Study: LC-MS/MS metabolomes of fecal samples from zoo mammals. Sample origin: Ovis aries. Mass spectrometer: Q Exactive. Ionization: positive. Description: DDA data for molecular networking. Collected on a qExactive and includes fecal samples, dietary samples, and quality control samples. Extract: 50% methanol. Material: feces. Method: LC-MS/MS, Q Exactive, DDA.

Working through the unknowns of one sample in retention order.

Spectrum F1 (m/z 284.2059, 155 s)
strong (>30%): 89.060 [C4H9O2+] 133.086 [C6H13O3+] 239.149 [C10H23O6+ loss of C2H7N]
medium (5-30%): 101.060 [C5H9O2+] 151.096 [C6H15O4+] 177.112 183.113 195.122 [C8H19O5+ loss of C4H11NO] 220.060 238.071 249.041 263.069 266.103
weak (<5%): 238.107
Assignment: Tentatively 3,6,9,12,15-Pentaoxaheptadecan-1-ol, CCOCCOCCOCCOCCOCCO (C12H26O6, [M+NH4]+). Confidence 0.51.
Ranked candidates for C12H26O6 [M+NH4]+: 0.51 3,6,9,12,15-Pentaoxaheptadecan-1-ol, CCOCCOCCOCCOCCOCCO; 0.49 not listed

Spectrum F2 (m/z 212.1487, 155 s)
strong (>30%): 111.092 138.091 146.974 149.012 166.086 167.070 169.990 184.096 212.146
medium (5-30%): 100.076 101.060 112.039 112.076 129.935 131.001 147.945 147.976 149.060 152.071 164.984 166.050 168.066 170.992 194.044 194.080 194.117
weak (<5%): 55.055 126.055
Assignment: Fragments with one fitting formula: 111.092 C6H11N2+, 55.055 C4H7+.

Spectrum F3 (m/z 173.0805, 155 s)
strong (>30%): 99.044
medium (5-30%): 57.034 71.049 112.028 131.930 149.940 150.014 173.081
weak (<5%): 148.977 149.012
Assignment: Formula candidates: C8H13O4+ 0.24. Fragments with one fitting formula: 99.044 C5H7O2+, 71.049 C4H7O+, 57.034 C3H5O+.

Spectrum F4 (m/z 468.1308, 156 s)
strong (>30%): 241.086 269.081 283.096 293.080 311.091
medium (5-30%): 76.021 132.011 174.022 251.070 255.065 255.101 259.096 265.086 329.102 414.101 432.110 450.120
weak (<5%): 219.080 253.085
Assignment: Formula candidates: C21H26NO9S+ 0.55. If right, neutral C21H25NO9S, [M+H]+. If C21H26NO9S+: fragments: 450.120 C21H24NO8S+, 432.110 C21H22NO7S+, 414.101 C21H20NO6S+, 329.102 C18H17O6+, 311.091 C18H15O5+, 293.080 C18H13O4+, 283.096 C17H15O4+, 269.081 C16H13O4+, 265.086 C17H13O3+, 259.096 C15H15O4+, 255.101 C16H15O3+, 255.065 C15H11O4+, 251.070 C16H11O3+, 241.086 C15H13O3+, 174.022 C6H8NO3S+, 132.011 C4H6NO2S+, 76.021 C2H6NS+. Precursor loses 2 H2O to 432.110, 3 H2O to 414.101.

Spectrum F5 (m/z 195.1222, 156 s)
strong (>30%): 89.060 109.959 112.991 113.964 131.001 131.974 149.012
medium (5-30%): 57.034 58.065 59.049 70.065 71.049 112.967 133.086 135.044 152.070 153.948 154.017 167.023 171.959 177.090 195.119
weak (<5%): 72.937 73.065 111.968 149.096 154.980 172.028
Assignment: Tentative composition C8H19O5+. Some main peaks are unassigned, so the spectrum may be mixed.

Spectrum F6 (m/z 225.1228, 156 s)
strong (>30%): 207.113 [C11H15N2O2+ loss of H2O]
medium (5-30%): 121.065 [C8H9O+] 141.958 161.107 [C10H13N2+ loss of CH2O2 + H2O] 165.054 [C9H9O3+ loss of C2H8N2] 178.086 [C10H12NO2+ loss of CH5NO] 225.125 [C11H17N2O3+ (precursor)]
weak (<5%): 93.070 [C7H9+] 113.964 159.969 207.057
Assignment: Tentative composition C11H17N2O3+. This scan alone may not settle the call. Confidence 0.88.

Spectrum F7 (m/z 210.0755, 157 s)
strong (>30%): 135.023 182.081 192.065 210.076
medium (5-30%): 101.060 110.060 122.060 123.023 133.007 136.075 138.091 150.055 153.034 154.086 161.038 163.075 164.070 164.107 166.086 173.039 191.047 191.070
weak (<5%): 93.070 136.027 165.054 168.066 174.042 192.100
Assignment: Reads as calcium adduct ion (CaC5H15N4ONa+). Confidence 0.57.

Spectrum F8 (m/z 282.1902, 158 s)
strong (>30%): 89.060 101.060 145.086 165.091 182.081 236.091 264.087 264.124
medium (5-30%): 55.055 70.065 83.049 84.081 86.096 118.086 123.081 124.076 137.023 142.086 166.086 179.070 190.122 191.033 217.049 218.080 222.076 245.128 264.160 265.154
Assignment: Tentative composition C12H28NO6+. This scan alone may not settle the call.

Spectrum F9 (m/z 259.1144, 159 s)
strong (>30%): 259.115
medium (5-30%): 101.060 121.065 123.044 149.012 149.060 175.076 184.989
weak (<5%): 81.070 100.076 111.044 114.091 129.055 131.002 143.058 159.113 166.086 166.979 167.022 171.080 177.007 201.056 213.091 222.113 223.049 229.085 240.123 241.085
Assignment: Tentative composition C10H20NaO6+. Another ion of the same compound would help confirm this.

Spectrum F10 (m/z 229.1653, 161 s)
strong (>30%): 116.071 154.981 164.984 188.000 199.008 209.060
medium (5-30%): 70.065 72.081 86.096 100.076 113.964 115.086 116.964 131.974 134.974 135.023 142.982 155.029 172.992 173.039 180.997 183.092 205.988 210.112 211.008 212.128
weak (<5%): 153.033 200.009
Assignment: Tentative composition C10H21N4O2+. The call may need more than this one scan. Some main peaks are unassigned, so the spectrum may be mixed.

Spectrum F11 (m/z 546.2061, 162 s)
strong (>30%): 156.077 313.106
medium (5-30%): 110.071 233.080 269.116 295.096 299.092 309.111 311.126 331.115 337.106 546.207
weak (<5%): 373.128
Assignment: Formula candidates: C26H32N3O10+ 0.47. Fragments with one fitting formula: 156.077 C6H10N3O2+, 110.071 C5H8N3+.

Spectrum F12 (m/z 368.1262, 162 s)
strong (>30%): 106.065 [C7H8N+] 147.092 [C9H11N2+] 160.043 [C6H10NO2S+] 174.058 [C7H12NO2S+] 175.086 [C10H11N2O+] 189.069 307.110 [C15H19N2O3S+ loss of CH3NO2]
medium (5-30%): 69.045 [C3H5N2+] 87.026 [C4H7S+] 116.070 [C5H10NO2+] 128.053 [C6H10NS+] 130.068 [C6H12NS+] 132.080 [C9H10N+] 134.060 [C8H8NO+] 148.075 [C9H10NO+] 151.086 [C8H11N2O+] 164.070 [C9H10NO2+] 191.085 192.065 [C10H10NO3+] 216.084 [C13H14NS+] 227.117 [C14H15N2O+] 250.090 [C13H16NO2S+] 261.105 [C14H17N2OS+] 262.089 [C14H16NO2S+] 279.116 [C14H19N2O2S+ loss of C2H3NO3] 289.100 [C15H17N2O2S+ loss of CH5NO3] 295.096 324.137 [C15H22N3O3S+ loss of CO2]
Assignment: [M+H]+ of C16H21N3O5S; a weak lead is CC1(C)SC(C(NC(=O)C(N)c2ccccc2)C(=O)O)NC1C(=O)O or something close to it. Confidence 0.60.
Ranked candidates for C16H21N3O5S [M+H]+: 0.60 CC1(C)SC(C(NC(=O)C(N)c2ccccc2)C(=O)O)NC1C(=O)O; 0.40 not listed

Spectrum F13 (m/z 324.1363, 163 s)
strong (>30%): 106.065 [C7H8N+ from *C(N)c1ccccc1] 147.092 [C9H11N2+] 160.043 [C6H10NO2S+ from *C1NC(C(=O)O)C(C)(C)S1] 174.058 [C7H12NO2S+ from *CC1NC(C(=O)O)C(C)(C)S1] 175.086 [C10H11N2O+] 189.069 [C7H13N2O2S+ from *NCC1NC(C(=O)O)C(C)(C)S1] 279.116 [C14H19N2O2S+ loss of CH3NO] 307.110 [C15H19N2O3S+ loss of NH3] 324.138 [C15H22N3O3S+ (precursor)]
medium (5-30%): 69.045 [C3H5N2+] 91.054 [C7H7+ benzyl/tropylium] 116.071 [C5H10NO2+] 128.053 [C6H10NS+] 130.069 [C6H12NS+] 132.081 [C9H10N+] 134.060 [C8H8NO+ from *C(=O)C(N)c1ccccc1] 148.075 [C9H10NO+] 151.086 [C8H11N2O+ from *NC(=O)C(N)c1ccccc1] 191.085 [C7H15N2O2S+ from *NCC1NC(C(=O)O)C(C)(C)S1] 216.084 [C13H14NS+] 250.090 [C13H16NO2S+ loss of C2H6N2O] 261.105 [C14H17N2OS+ loss of CH5NO2] 262.089 [C14H16NO2S+ loss of CH6N2O] 278.132 [C14H20N3OS+ loss of CH2O2] 289.100 [C15H17N2O2S+ loss of H2O + NH3]
weak (<5%): 87.026 [C4H7S+] 201.069 [C8H13N2O2S+] 306.127 [C15H20N3O2S+ loss of H2O]
Assignment: [M+H]+ of C15H21N3O3S, probably CC1(C)SC(CNC(=O)C(N)c2ccccc2)NC1C(=O)O. Confidence 0.71.
Ranked candidates for C15H21N3O3S [M+H]+: 0.71 CC1(C)SC(CNC(=O)C(N)c2ccccc2)NC1C(=O)O; 0.29 not listed

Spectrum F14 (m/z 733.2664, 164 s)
strong (>30%): 295.096 [C18H15O4+] 313.106 [C18H17O5+] 331.117 [C18H19O6+]
medium (5-30%): 249.091 [C17H13O2+] 253.086 [C16H13O3+] 267.101 [C17H15O3+] 271.096 [C16H15O4+] 349.127 [C18H21O7+]
weak (<5%): 275.091 [C15H15O5+] 277.086 285.112
Assignment: Tentative composition C36H45O16+. Confidence 0.73.
Ranked candidates for C18H22O8 [2M+H]+: 0.07 2-[[4-(2,4-dicarboxybutyl)phenyl]methyl]pentanedioic acid, O=C(O)CCC(Cc1ccc(CC(CCC(=O)O)C(=O)O)cc1)C(=O)O; 0.06 COc1cc(O)c2c(c1)C1=CC(O)(CC(O)CO)C(O)CC1(C)OC2=O (in silico); 0.03 3-[2,3,4-tris(2-carboxyethyl)phenyl]propanoic acid, O=C(O)CCc1ccc(CCC(=O)O)c(CCC(=O)O)c1CCC(=O)O; 0.84 not listed

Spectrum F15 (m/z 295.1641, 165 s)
strong (>30%): 295.165 [C15H23N2O4+ (precursor)]
medium (5-30%): 136.076 [C8H10NO+] 195.113 [C10H15N2O2+] 249.091 253.085
weak (<5%): 55.055 [C4H7+] 83.049 [C5H7O+] 86.096 [C5H12N+] 95.060 [C5H7N2+] 101.060 [C5H9O2+] 203.086 205.101 207.080 211.075 225.091 231.081 233.096 235.075 251.070 251.106 259.074 260.104 267.101 277.086 278.114
Assignment: Ion formula C15H23N2O4+; adduct and structure open. This scan alone may not settle the call. Confidence 0.97.

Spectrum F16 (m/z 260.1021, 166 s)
strong (>30%): 120.044 [C7H6NO+] 141.066 [C6H9N2O2+] 232.108 [C12H14N3O2+ loss of CO] 260.102 [C13H14N3O3+ (precursor)]
medium (5-30%): 100.076 [C5H10NO+] 113.071 [C5H9N2O+] 132.044 [C8H6NO+] 138.055 [C7H8NO2+] 149.012 184.060 214.053 217.062 223.048 242.091 [C13H12N3O2+ loss of H2O]
weak (<5%): 111.044 131.001 134.060 158.060 166.978 184.989 224.129
Assignment: Tentative composition C13H14N3O3+. Confidence 0.60.

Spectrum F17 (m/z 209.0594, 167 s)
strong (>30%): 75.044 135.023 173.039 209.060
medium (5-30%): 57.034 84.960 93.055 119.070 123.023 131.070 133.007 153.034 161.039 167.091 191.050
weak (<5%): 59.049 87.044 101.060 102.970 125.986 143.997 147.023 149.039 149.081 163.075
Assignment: Tentative composition C14H9O2+. Confidence 0.73.

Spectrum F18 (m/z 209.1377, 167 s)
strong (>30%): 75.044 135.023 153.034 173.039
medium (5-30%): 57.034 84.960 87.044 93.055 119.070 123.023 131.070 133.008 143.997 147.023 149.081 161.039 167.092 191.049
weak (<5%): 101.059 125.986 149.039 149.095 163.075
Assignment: Fragments with one fitting formula: 167.092 C6H15O5+, 149.081 C6H13O4+, 119.070 C5H11O3+, 93.055 C3H9O3+, 75.044 C3H7O2+.

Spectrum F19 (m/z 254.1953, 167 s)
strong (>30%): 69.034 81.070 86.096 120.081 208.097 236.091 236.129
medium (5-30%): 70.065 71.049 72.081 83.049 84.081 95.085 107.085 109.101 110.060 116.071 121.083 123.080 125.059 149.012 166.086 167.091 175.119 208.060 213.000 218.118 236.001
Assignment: Fragments with one fitting formula: 167.091 C6H15O5+, 109.101 C8H13+, 107.085 C8H11+, 95.085 C7H11+, 86.096 C5H12N+, 84.081 C5H10N+, 81.070 C6H9+, 72.081 C4H10N+, 70.065 C4H8N+.
